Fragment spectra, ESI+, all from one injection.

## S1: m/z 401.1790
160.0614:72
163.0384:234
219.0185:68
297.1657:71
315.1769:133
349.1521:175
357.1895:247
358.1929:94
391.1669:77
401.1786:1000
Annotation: Ion formula probably C17H30NaO9+. RT = 298 s

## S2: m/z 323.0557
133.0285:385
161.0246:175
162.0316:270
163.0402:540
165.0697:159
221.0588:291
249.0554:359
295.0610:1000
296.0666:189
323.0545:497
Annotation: Likely formula C18H10O6 ([M+H]+, ion C18H11O6+). (p = 0.77). RT = 300 s.
Peak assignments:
  323.0545 precursor
  295.0610 C17H11O5+
  249.0554 C16H9O3+
  162.0316 C9H6O3+•
  161.0246 C9H5O3+
  133.0285 C8H5O2+

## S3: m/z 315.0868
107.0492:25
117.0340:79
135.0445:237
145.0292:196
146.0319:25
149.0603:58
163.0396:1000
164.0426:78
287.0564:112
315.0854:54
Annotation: Likely formula C17H14O6 ([M+H]+, ion C17H15O6+). (p = 0.82). RT = 301 s.
Peak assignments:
  315.0854 precursor
  287.0564 C15H11O6+
  163.0396 C9H7O3+
  149.0603 C9H9O2+
  145.0292 C9H5O2+
  135.0445 C8H7O2+
  117.0340 C8H5O+
Ranked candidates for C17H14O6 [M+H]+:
  3,4-Dihydroxycinnamoyl-(Z)-2-(3,4-dihydroxyphenyl)ethenol, O=C(C=Cc1ccc(O)c(O)c1)OC=Cc1ccc(O)c(O)c1: 27%
  O=C(C=Cc1ccc(O)c(O)c1)Cc1ccc(O)cc1C(=O)O: 6%
  O=C(C=Cc1ccc(O)c(O)c1)OC=Cc1cc(O)cc(O)c1: 4%
  something else: 63%

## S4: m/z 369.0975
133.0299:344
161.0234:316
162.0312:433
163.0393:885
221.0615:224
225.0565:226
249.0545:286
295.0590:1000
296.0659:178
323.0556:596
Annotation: Likely formula C20H16O7 ([M+H]+, ion C20H17O7+). (p = 0.89). RT = 301 s.
Peak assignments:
  323.0556 C18H11O6+
  249.0545 C16H9O3+
  225.0565 C14H9O3+
  221.0615 C15H9O2+
  163.0393 C9H7O3+
  162.0312 C9H6O3+•
  161.0234 C9H5O3+
  133.0299 C8H5O2+

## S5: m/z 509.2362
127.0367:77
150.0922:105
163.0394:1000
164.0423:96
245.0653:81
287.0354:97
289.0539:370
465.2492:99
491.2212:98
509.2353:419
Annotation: Likely formula C24H38O10 ([M+Na]+, ion C24H38NaO10+). This scan alone may not settle the call. (p = 0.92). RT = 308 s.
Peak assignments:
  509.2353 precursor
  465.2492 C23H38NaO8+
  289.0539 C9H14NaO9+
  163.0394 C9H7O3+
  127.0367 C4H8NaO3+

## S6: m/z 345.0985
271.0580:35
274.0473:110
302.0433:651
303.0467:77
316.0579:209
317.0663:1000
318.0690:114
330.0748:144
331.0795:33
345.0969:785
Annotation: Likely formula C18H16O7 ([M+H]+, ion C18H17O7+). (p = 0.83). RT = 308 s.
Peak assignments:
  345.0969 precursor
  330.0748 C17H14O7+•
  317.0663 C16H13O7+
  316.0579 C16H12O7+•
  302.0433 C15H10O7+•
  274.0473 C14H10O6+•
Ranked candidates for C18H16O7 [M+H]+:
  CCOc1cc(-c2oc3cc(OC)cc(O)c3c(=O)c2O)ccc1O: 18%
  CCOc1c(O)cc(-c2cc(=O)c3c(O)cc(OC)cc3o2)cc1O: 15%
  6-ethoxy-3,5,7-trihydroxy-2-(3-methoxyphenyl)chromen-4-one, CCOc1c(O)cc2oc(-c3cccc(OC)c3)c(O)c(=O)c2c1O: 9%
  something else: 58%

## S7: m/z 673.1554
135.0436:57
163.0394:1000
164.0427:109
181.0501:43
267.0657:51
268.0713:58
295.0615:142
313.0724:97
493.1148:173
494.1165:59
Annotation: Likely formula C35H28O14 ([M+H]+, ion C35H29O14+). This scan alone may not settle the call. (p = 0.85). RT = 315 s.
Peak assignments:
  493.1148 C26H21O10+
  313.0724 C17H13O6+
  295.0615 C17H11O5+
  267.0657 C16H11O4+
  181.0501 C9H9O4+
  163.0394 C9H7O3+
  135.0436 C8H7O2+

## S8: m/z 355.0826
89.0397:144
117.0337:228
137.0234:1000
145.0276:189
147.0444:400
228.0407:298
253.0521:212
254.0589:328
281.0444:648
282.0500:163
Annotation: Ion formula probably C19H15O7+. (p = 0.67). RT = 319 s.
Peak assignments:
  281.0444 C16H9O5+
  254.0589 C15H10O4+•
  253.0521 C15H9O4+
  147.0444 C9H7O2+
  137.0234 C7H5O3+
  117.0337 C8H5O+
  89.0397 C7H5+

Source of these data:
Source given for the study: food metagenome
MS platform: maXis
Study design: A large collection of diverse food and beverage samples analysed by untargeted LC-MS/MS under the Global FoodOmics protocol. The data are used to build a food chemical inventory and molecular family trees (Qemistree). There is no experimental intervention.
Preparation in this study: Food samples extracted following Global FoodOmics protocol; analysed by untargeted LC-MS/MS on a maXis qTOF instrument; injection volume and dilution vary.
Material: thyme
Method: dilution 1x
Title: GFOP - subsets - Qemistree
